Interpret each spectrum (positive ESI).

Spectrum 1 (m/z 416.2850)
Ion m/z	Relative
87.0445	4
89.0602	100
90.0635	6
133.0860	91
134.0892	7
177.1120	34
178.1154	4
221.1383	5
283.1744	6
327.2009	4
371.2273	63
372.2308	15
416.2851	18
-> Ion C18H42NO9+, likely [M+NH4]+ of C18H38O9; structure open. RT = 120 s.
Assigned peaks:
- m/z 87.0445 C4H7O2+
- m/z 89.0602 C4H9O2+
- m/z 177.1120 C8H17O4+
- m/z 221.1383 C10H21O5+
- m/z 283.1744 C12H27O7+
- m/z 327.2009 C14H31O8+ (C4H11NO lost)
- m/z 371.2273 C16H35O9+ (C2H7N lost)
- m/z 416.2851 precursor
Possible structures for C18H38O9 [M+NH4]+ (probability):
- 3,6,9,12,15,18,21,24-octaoxahexacosan-1-ol, CCOCCOCCOCCOCCOCCOCCOCCOCCO (0.41)
- something else (0.59)

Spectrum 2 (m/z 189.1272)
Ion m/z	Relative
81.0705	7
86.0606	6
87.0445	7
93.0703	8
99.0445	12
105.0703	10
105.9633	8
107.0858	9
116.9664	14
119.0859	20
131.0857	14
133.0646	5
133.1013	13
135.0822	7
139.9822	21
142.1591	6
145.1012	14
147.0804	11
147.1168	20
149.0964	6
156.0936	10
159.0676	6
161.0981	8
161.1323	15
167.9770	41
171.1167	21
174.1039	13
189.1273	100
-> Ion formula C13H17O+; adduct and structure open. RT = 121 s.
Assigned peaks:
- m/z 81.0705 C6H9+
- m/z 93.0703 C7H9+ (C6H8O lost)
- m/z 105.0703 C8H9+ (C5H8O lost)
- m/z 107.0858 C8H11+ (C5H6O lost)
- m/z 119.0859 C9H11+ (C4H6O lost)
- m/z 131.0857 C10H11+ (C3H6O lost)
- m/z 133.0646 C9H9O+ (C4H8 lost)
- m/z 145.1012 C11H13+ (C2H4O lost)
- m/z 147.0804 C10H11O+ (C3H6 lost)
- m/z 147.1168 C11H15+ (C2H2O lost)
- m/z 149.0964 C10H13O+ (C3H4 lost)
- m/z 156.0936 C12H12+•
- m/z 161.1323 C12H17+ (CO lost)
- m/z 171.1167 C13H15+ (H2O lost)
- m/z 174.1039 C12H14O+•
- m/z 189.1273 precursor

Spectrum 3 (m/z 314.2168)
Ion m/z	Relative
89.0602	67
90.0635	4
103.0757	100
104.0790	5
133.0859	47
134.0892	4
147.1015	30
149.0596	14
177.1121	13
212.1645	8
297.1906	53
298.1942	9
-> Likely hexaethylene glycol monomethyl ether, COCCOCCOCCOCCOCCOCCO (C13H28O7, [M+NH4]+). RT = 122 s.
Assigned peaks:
- m/z 89.0602 C4H9O2+
- m/z 103.0757 C5H11O2+ (*CCOCCOC)
- m/z 147.1015 C7H15O3+ (*CCOCCOCCOC)
- m/z 149.0596 C9H9O2+
- m/z 212.1645 C12H22NO2+
- m/z 297.1906 C13H29O7+ (NH3 lost)
Possible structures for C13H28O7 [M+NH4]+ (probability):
- hexaethylene glycol monomethyl ether, COCCOCCOCCOCCOCCOCCO (0.71)
- something else (0.29)

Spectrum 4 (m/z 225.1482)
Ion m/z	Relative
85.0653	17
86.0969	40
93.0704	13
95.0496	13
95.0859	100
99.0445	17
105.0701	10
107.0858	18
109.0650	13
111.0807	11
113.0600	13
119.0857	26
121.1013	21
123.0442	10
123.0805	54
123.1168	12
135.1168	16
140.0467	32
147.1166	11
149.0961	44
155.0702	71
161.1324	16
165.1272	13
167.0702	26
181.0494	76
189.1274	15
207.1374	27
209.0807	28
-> Neutral losses: H2O to 207.1374, 2 H2O to 189.1274, C2H4O2 to 165.1272, CH2O2 + H2O to 161.1324. By mass alone: 161.1324 C12H17+, 147.1166 C11H15+, 135.1168 C10H15+, 123.1168 C9H15+, 121.1013 C9H13+, 119.0857 C9H11+, 113.0600 C6H9O2+, 111.0807 C7H11O+, 109.0650 C7H9O+, 107.0858 C8H11+, 105.0701 C8H9+, 99.0445 C5H7O2+, 95.0859 C7H11+, 95.0496 C6H7O+, 93.0704 C7H9+, 86.0969 C5H12N+, 85.0653 C5H9O+. Possible markers: 86.0969 (leucine or isoleucine immonium). No confident formula. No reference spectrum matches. RT = 122 s

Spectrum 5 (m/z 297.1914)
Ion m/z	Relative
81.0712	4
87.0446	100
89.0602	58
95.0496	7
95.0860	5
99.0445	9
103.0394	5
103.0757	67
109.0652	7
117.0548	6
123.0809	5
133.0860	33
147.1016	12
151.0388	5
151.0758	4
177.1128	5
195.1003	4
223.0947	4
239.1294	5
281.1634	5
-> Tentatively hexaethylene glycol monomethyl ether, COCCOCCOCCOCCOCCOCCO (C13H28O7, [M+H]+). RT = 122 s.
Assigned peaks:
- m/z 87.0446 C4H7O2+
- m/z 89.0602 C4H9O2+
- m/z 95.0496 C6H7O+
- m/z 95.0860 C7H11+
- m/z 99.0445 C5H7O2+
- m/z 103.0394 C4H7O3+
- m/z 103.0757 C5H11O2+
- m/z 109.0652 C7H9O+
- m/z 117.0548 C5H9O3+
- m/z 123.0809 C8H11O+
- m/z 147.1016 C7H15O3+
- m/z 151.0758 C9H11O2+
- m/z 177.1128 C8H17O4+
Possible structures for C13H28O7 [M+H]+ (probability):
- hexaethylene glycol monomethyl ether, COCCOCCOCCOCCOCCOCCO (0.59)
- something else (0.41)

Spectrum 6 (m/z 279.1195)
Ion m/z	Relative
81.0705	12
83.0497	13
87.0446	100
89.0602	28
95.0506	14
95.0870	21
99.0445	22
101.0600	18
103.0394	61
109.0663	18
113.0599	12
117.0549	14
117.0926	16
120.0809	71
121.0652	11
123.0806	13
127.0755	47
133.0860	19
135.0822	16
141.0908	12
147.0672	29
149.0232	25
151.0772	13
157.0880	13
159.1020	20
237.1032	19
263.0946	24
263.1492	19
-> By mass alone: 159.1020 C8H15O3+, 121.0652 C8H9O+, 117.0549 C5H9O3+, 113.0599 C6H9O2+, 103.0394 C4H7O3+, 101.0600 C5H9O2+, 99.0445 C5H7O2+, 89.0602 C4H9O2+, 87.0446 C4H7O2+, 83.0497 C5H7O+, 81.0705 C6H9+. Possible markers: 89.0602 (polyethylene glycol unit). No confident formula. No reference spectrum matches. RT = 123 s

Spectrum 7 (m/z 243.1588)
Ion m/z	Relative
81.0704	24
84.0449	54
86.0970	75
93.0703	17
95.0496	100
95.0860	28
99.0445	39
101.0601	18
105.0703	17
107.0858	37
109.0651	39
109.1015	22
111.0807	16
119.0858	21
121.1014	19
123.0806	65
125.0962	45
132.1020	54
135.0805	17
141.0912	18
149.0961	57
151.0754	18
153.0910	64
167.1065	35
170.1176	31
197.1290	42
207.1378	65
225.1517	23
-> Neutral losses: 2 H2O to 207.1378. By mass alone: 121.1014 C9H13+, 111.0807 C7H11O+, 109.1015 C8H13+, 109.0651 C7H9O+, 107.0858 C8H11+, 101.0601 C5H9O2+, 99.0445 C5H7O2+, 95.0860 C7H11+, 95.0496 C6H7O+, 93.0703 C7H9+, 86.0970 C5H12N+, 81.0704 C6H9+. Possible markers: 86.0970 (leucine or isoleucine immonium). No confident formula. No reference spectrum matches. RT = 123 s

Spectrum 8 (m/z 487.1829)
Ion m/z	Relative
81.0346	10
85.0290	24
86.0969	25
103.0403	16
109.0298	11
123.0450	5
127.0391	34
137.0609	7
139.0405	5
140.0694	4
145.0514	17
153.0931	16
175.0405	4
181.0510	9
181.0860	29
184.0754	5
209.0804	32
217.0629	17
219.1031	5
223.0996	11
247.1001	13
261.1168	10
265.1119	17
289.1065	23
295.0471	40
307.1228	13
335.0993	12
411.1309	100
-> By mass alone: 123.0450 C7H7O2+, 86.0969 C5H12N+, 85.0290 C4H5O2+. No confident formula. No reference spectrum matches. RT = 123 s

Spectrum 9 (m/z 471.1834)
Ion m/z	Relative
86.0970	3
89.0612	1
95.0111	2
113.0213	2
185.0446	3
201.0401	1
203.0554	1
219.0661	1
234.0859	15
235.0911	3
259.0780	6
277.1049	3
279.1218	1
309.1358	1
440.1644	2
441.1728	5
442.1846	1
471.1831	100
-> Neutral losses: CH2O to 441.1728. By mass alone: 86.0970 C5H12N+. Possible markers: 86.0970 (leucine or isoleucine immonium). No confident formula. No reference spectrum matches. RT = 124 s

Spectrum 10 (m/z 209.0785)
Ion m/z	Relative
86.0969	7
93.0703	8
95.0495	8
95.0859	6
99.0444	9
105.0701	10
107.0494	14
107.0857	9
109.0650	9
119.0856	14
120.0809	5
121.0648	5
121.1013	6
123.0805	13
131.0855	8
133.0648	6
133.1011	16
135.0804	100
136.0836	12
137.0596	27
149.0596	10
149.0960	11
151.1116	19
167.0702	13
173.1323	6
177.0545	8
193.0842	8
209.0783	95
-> Ion C9H14NaO4+, likely [M+Na]+ of C9H14O4; structure open. This ion alone may not settle the call. RT = 125 s.
Assigned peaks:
- m/z 93.0703 C7H9+
- m/z 95.0495 C6H7O+
- m/z 95.0859 C7H11+
- m/z 99.0444 C5H7O2+
- m/z 105.0701 C8H9+
- m/z 107.0494 C7H7O+
- m/z 107.0857 C8H11+
- m/z 109.0650 C7H9O+
- m/z 121.0648 C8H9O+ (CH5NaO3 lost)
- m/z 123.0805 C8H11O+ (CH3NaO3 lost)
- m/z 133.0648 C9H9O+ (H5NaO3 lost)
- m/z 135.0804 C9H11O+ (H3NaO3 lost)
- m/z 137.0596 C8H9O2+ (CH5NaO2 lost)
- m/z 149.0596 C9H9O2+ (H5NaO2 lost)
- m/z 167.0702 C9H11O3+ (H3NaO lost)
- m/z 209.0783 precursor

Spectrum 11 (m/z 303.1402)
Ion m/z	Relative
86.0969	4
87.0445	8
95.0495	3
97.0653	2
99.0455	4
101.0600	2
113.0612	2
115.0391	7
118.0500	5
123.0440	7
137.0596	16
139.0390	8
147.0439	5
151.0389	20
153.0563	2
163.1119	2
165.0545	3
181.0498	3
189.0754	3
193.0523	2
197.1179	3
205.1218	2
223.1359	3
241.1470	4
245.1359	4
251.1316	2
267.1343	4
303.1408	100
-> By mass alone: 101.0600 C5H9O2+, 97.0653 C6H9O+, 95.0495 C6H7O+, 87.0445 C4H7O2+, 86.0969 C5H12N+. Possible markers: 86.0969 (leucine or isoleucine immonium). No confident formula. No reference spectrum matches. RT = 127 s

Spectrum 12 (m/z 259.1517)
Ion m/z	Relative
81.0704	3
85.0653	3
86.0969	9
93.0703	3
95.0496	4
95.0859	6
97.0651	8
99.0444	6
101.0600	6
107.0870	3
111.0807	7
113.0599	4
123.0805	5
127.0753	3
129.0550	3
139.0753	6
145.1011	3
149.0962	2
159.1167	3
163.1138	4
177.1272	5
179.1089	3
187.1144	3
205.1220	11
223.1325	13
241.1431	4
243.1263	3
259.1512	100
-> By mass alone: 159.1167 C12H15+, 145.1011 C11H13+, 95.0859 C7H11+, 93.0703 C7H9+, 86.0969 C5H12N+, 81.0704 C6H9+. Possible markers: 86.0969 (leucine or isoleucine immonium). No confident formula. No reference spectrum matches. RT = 127 s

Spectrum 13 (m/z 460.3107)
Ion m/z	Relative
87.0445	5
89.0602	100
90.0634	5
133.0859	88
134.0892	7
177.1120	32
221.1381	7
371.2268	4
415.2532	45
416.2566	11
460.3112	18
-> Tentatively PEG-10EO, CCOCCOCCOCCOCCOCCOCCOCCOCCOCCO (C20H42O10, [M+NH4]+). RT = 128 s.
Assigned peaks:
- m/z 87.0445 C4H7O2+
- m/z 89.0602 C4H9O2+
- m/z 177.1120 C8H17O4+
- m/z 221.1381 C10H21O5+
- m/z 371.2268 C16H35O9+ (C4H11NO lost)
- m/z 415.2532 C18H39O10+ (C2H7N lost)
- m/z 460.3112 precursor
Possible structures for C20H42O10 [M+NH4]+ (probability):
- PEG-10EO, CCOCCOCCOCCOCCOCCOCCOCCOCCOCCO (0.55)
- something else (0.45)

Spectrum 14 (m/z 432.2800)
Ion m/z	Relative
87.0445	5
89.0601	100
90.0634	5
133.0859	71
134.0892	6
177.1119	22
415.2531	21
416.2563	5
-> Likely Nonaethylene glycol, OCCOCCOCCOCCOCCOCCOCCOCCOCCO (C18H38O10, [M+NH4]+). RT = 129 s.
Assigned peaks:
- m/z 87.0445 C4H7O2+
- m/z 89.0601 C4H9O2+ (*CCOCCO)
- m/z 177.1119 C8H17O4+ (*CCOCCOCCOCCO)
- m/z 415.2531 C18H39O10+ (NH3 lost)
Possible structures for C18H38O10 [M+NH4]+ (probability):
- Nonaethylene glycol, OCCOCCOCCOCCOCCOCCOCCOCCOCCO (0.88)
- something else (0.12)

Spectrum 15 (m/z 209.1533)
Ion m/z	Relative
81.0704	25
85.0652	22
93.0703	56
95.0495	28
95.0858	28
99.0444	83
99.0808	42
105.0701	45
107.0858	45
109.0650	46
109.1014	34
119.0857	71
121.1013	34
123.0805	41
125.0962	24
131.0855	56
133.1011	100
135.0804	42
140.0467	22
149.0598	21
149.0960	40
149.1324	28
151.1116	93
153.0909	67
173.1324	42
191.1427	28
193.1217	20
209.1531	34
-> Neutral losses: H2O to 191.1427, 2 H2O to 173.1324, C4H8 to 153.0909, C2H4O2 to 149.1324. By mass alone: 149.1324 C11H17+, 121.1013 C9H13+, 119.0857 C9H11+, 109.1014 C8H13+, 107.0858 C8H11+, 105.0701 C8H9+, 99.0808 C6H11O+, 99.0444 C5H7O2+, 95.0858 C7H11+, 95.0495 C6H7O+, 93.0703 C7H9+, 85.0652 C5H9O+, 81.0704 C6H9+. No confident formula. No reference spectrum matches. RT = 130 s

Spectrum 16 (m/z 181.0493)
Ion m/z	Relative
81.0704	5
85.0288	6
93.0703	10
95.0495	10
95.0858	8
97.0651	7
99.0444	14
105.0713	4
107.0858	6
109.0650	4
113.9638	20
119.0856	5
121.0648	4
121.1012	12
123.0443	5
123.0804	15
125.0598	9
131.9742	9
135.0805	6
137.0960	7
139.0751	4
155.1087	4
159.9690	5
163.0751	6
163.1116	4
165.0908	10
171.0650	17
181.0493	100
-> Ion formula C9H9O4+; adduct and structure open. RT = 130 s

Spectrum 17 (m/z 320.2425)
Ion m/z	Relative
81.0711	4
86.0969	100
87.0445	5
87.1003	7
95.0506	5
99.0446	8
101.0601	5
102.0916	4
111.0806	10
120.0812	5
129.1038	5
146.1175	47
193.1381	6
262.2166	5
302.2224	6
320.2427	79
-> Ion formula probably C16H34NO5+. The call may need more than this one scan. RT = 130 s.
Assigned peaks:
- m/z 87.0445 C4H7O2+
- m/z 99.0446 C5H7O2+
- m/z 101.0601 C5H9O2+
- m/z 111.0806 C7H11O+
- m/z 320.2427 precursor

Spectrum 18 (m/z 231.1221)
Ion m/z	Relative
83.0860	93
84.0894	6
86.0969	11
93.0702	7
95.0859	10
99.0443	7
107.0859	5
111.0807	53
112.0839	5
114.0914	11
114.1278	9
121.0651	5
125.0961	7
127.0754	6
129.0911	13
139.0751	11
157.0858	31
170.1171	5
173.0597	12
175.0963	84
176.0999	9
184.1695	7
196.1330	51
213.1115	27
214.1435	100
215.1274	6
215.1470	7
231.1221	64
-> Neutral losses: H2O to 213.1115. By mass alone: 111.0807 C7H11O+, 99.0443 C5H7O2+, 95.0859 C7H11+, 93.0702 C7H9+, 86.0969 C5H12N+, 83.0860 C6H11+. No confident formula. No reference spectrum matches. RT = 131 s

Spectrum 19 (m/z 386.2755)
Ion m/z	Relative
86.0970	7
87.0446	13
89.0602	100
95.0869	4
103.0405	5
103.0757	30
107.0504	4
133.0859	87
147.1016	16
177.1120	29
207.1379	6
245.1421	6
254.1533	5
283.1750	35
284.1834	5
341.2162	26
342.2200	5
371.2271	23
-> Ion formula probably C17H40NO8+. RT = 131 s.
Assigned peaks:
- m/z 87.0446 C4H7O2+
- m/z 89.0602 C4H9O2+
- m/z 103.0757 C5H11O2+
- m/z 147.1016 C7H15O3+
- m/z 177.1120 C8H17O4+
- m/z 207.1379 C13H19O2+
- m/z 283.1750 C12H27O7+
- m/z 341.2162 C15H33O8+ (C2H7N lost)

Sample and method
Source given for the study: environmental samples
Acquired on: Q Exactive
Material: surface swab
Setting: roommates apartment
Extract: 50% ethanol swab
Project: MS Human Habitat Group 4
MassIVE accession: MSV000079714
